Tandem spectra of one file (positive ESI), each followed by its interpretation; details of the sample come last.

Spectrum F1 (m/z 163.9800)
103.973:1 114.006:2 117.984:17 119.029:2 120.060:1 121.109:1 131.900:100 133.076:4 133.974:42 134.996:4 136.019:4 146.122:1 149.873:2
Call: Likely inorganic or metal-containing ion. Estimated probability 0.80. It comes off at 16.3 min.

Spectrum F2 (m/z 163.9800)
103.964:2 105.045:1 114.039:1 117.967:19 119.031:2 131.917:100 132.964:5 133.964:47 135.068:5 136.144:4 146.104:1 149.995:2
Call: Likely inorganic or metal-containing ion. Estimated probability 0.80. It comes off at 16.3 min.

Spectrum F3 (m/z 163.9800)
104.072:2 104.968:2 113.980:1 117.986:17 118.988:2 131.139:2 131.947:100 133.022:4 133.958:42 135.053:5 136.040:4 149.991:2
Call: Likely inorganic or metal-containing ion. A better scan would help confirm this. Estimated probability 0.78. It comes off at 16.3 min.

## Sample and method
Organism: Homo sapiens
Instrument: LTQ Orbitrap Velos (Thermo Scientific)
Preparation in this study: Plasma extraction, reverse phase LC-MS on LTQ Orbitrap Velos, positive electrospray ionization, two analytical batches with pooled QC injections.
Material: maternal plasma
Project: MetaboLights MTBLS146 - GNPS Pregnancy-Induced Metabolic Phenotype Variations in Maternal Plasma
